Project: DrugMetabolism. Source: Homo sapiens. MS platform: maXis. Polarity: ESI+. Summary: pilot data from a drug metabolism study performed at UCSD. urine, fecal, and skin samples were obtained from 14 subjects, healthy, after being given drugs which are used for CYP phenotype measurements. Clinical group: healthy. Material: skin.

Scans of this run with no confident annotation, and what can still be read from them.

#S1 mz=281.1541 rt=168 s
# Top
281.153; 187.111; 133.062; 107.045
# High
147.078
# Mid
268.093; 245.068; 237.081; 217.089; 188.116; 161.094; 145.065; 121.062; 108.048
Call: Main product ions: 187.111 C13H15O+, 133.062 C9H9O+. Best ion formula, uncertain: C19H21O2+.

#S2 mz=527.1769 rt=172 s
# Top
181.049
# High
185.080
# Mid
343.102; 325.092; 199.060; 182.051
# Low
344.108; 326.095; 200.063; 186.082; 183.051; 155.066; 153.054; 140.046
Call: Peaks explained: 343.102 C15H19O9+, 199.060 C9H11O5+, 185.080 C9H13O4+, 181.049 C9H9O4+. Tentatively COc1cc(C(=O)OCC2OC(Oc3cc(OC)c(OC)c(OC)c3)C(O)C(O)C2O)cc(OC)c1O or a related isomer (C24H30O13, [M+H]+). Class: Tannins.
Structure candidates for C24H30O13 [M+H]+, most likely first: COc1cc(C(=O)OCC2OC(Oc3cc(OC)c(OC)c(OC)c3)C(O)C(O)C2O)cc(OC)c1O 0.12; COc1cc(OC)c(OC2OC(COC(=O)c3cc(OC)c(O)c(OC)c3)C(O)C(O)C2O)c(OC)c1 (in silico) 0.04; none of these 0.84

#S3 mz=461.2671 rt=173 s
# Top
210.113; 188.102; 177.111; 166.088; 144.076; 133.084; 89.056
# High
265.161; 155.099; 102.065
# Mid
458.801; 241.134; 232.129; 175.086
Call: No formula scored well. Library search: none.

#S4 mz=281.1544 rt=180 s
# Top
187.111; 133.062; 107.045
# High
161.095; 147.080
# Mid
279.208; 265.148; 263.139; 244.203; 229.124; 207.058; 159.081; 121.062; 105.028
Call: Best ion formula, uncertain: C19H21O2+. A better scan would help confirm this.

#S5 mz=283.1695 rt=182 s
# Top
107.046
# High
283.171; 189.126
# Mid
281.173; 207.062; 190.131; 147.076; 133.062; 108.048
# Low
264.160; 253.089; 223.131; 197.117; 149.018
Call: Best ion formula, uncertain: C19H23O2+. A better scan would help confirm this. Much of the strong signal is not assigned to this ion.

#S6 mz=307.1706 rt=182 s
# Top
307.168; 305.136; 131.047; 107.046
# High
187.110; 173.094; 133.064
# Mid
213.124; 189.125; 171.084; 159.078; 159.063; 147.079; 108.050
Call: Composition C21H23O2+; not identified further. A better scan would help confirm this.

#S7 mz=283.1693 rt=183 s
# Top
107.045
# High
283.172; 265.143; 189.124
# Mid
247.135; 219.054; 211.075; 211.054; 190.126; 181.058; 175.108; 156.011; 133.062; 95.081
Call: Best ion formula, uncertain: C19H23O2+. A better scan would help confirm this. Much of the strong signal is not assigned to this ion.

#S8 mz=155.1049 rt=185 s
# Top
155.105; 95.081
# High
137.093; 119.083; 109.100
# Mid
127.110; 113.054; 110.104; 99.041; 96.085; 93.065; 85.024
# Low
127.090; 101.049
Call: Neutral losses: H2O to 137.093, 2 H2O to 119.083, CH2O2 to 109.100, C4H8 to 99.041. Best ion formula, uncertain: C9H15O2+. A better scan would help confirm this.

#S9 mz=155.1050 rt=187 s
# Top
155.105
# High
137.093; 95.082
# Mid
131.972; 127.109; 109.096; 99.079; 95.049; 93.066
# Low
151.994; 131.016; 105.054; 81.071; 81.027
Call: Neutral losses: H2O to 137.093, CO to 127.109. Ion C9H15O2+, likely [M+H]+ of C9H14O2; structure open.

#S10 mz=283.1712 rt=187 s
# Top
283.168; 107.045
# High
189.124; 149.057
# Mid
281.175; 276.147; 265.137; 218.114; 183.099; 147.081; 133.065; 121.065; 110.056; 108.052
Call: Best ion formula, uncertain: C19H23O2+. A better scan would help confirm this. Much of the strong signal is not assigned to this ion.

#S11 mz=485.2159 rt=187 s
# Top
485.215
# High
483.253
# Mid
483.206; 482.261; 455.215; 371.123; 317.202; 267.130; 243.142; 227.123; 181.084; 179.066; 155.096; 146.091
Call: Composition C25H34NaO8+; not identified further. This ion alone may not settle the call.

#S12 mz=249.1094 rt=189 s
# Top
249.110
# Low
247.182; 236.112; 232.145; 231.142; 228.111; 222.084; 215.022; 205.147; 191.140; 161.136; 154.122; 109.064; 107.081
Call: Composition C12H18NaO4+; not identified further. This ion alone may not settle the call.

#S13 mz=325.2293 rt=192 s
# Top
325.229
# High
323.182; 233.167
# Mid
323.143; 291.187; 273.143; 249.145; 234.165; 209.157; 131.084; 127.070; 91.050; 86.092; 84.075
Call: Best ion formula, uncertain: C21H29N2O+.

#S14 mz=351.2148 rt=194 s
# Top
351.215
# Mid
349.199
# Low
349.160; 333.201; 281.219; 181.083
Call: Neutral losses: H2O to 333.201. Ion C18H32NaO5+, likely [M+Na]+ of C18H32O5; structure open.

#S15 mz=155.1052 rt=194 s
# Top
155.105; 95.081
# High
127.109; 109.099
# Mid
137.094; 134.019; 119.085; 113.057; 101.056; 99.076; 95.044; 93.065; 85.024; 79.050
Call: Neutral losses: H2O to 137.094, CO to 127.109, CH2O2 to 109.099. Composition C9H15O2+; not identified further. A better scan would help confirm this.
